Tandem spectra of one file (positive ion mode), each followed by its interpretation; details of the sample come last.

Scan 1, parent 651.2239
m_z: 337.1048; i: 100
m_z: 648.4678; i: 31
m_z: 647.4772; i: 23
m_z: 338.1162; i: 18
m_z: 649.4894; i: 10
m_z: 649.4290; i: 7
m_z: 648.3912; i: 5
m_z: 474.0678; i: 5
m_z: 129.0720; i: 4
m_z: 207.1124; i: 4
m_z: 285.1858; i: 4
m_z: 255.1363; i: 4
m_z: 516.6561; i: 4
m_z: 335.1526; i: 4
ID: Best ion formula, uncertain: C36H36NaO10+. This scan alone may not settle the call. Observed at 6.6 min.
Assigned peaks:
255.1363 = C15H20NaO2+
285.1858 = C19H25O2+
337.1048 = C18H18NaO5+
338.1162 = C20H18O5+•

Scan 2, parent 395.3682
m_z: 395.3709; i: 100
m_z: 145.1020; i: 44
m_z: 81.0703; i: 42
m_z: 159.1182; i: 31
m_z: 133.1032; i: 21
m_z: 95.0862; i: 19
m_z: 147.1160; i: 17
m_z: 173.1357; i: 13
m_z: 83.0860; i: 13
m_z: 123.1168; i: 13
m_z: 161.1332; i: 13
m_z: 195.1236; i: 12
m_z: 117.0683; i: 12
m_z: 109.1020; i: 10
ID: Best ion formula, uncertain: C29H47+. Likely class: Steroids and steroid derivatives. Observed at 6.5 min.
Assigned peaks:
81.0703 = C6H9+
83.0860 = C6H11+
95.0862 = C7H11+
109.1020 = C8H13+
123.1168 = C9H15+
145.1020 = C11H13+
159.1182 = C12H15+
161.1332 = C12H17+
395.3709 = C29H47+ (precursor)
Possible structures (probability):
Ikshusterol, CCC(CCC(C)C1CCC2C3C(O)C=C4CC(O)CCC4(C)C3CCC12C)C(C)C as [M+H-2H2O]+ 19%
Stigmast-4-ene-3,6-diol, CCC(CCC(C)C1CCC2C3CC(O)C4=CC(O)CCC4(C)C3CCC12C)C(C)C as [M+H-2H2O]+ 4%
CCC(CCC(C)C1CCC2C3C=CC4=CC=CCC4(C)C3CCC12C)C(C)C as [M+H]+ 4%
other 73%

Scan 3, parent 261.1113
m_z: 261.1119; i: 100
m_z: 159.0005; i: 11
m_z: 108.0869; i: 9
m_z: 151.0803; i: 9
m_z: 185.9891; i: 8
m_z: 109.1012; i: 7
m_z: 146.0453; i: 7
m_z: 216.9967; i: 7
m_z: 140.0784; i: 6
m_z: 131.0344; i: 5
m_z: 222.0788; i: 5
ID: Best ion formula, uncertain: C13H18NaO4+. This scan alone may not settle the call. Observed at 6.6 min.

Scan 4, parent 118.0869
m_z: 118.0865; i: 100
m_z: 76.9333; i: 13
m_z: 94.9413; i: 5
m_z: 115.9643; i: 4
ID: Best ion formula, uncertain: C5H12NO2+. This scan alone may not settle the call. Observed at 6.6 min.

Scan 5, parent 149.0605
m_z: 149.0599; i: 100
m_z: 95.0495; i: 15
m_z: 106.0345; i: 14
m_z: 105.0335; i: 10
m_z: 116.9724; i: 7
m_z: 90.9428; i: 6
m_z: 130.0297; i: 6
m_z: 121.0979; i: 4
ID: Ion C9H9O2+, likely [M+H]+ of C9H8O2; structure open. Observed at 6.5 min.

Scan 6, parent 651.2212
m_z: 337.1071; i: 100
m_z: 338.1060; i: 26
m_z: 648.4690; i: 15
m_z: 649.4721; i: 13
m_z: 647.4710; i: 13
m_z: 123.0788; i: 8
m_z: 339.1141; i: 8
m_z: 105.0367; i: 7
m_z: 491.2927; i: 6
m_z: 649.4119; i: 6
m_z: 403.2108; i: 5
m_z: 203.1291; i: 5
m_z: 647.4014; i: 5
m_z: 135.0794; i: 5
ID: Best ion formula, uncertain: C36H36NaO10+. This scan alone may not settle the call. Observed at 6.5 min.
Assigned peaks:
123.0788 = C6H12NaO+
135.0794 = C7H12NaO+
203.1291 = C10H19O4+

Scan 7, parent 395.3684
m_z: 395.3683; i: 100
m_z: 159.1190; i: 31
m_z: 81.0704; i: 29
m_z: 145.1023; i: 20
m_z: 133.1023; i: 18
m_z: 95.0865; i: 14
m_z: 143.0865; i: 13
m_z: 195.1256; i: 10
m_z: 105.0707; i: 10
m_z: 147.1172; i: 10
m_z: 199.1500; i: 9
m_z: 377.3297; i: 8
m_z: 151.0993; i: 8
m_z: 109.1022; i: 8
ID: Best ion formula, uncertain: C29H47+. Observed at 6.5 min.
Assigned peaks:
81.0704 = C6H9+
95.0865 = C7H11+
105.0707 = C8H9+
109.1022 = C8H13+
133.1023 = C10H13+
143.0865 = C11H11+
145.1023 = C11H13+
147.1172 = C11H15+
199.1500 = C15H19+ loss of C14H28
395.3683 = C29H47+ (precursor)
Possible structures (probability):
Ikshusterol, CCC(CCC(C)C1CCC2C3C(O)C=C4CC(O)CCC4(C)C3CCC12C)C(C)C as [M+H-2H2O]+ 16%
CC=C(CCC(C)C1CCC2C3CC=C4C=CCCC4(C)C3CCC12C)C(C)C as [M+H]+ 7%
CCC(CCC(C)C1CCC2C3C=CC4=CC=CCC4(C)C3CCC12C)C(C)C as [M+H]+ 5%
other 72%

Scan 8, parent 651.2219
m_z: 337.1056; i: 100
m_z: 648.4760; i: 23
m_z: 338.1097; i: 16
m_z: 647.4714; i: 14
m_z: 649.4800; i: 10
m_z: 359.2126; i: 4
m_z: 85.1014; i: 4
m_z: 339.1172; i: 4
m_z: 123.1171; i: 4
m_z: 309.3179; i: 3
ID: Best ion formula, uncertain: C36H36NaO10+. Observed at 6.5 min.
Assigned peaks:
337.1056 = C18H18NaO5+

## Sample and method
Species: Homo sapiens
MS platform: maXis
Study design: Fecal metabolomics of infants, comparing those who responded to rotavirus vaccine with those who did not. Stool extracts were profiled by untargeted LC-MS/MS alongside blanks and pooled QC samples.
Extract: 90% ethanol
Clinical group: rotavirus vaccine non-responder
Cesarean delivery: No
Material: stool
Treatment: antibiotic use: <1 week
Title: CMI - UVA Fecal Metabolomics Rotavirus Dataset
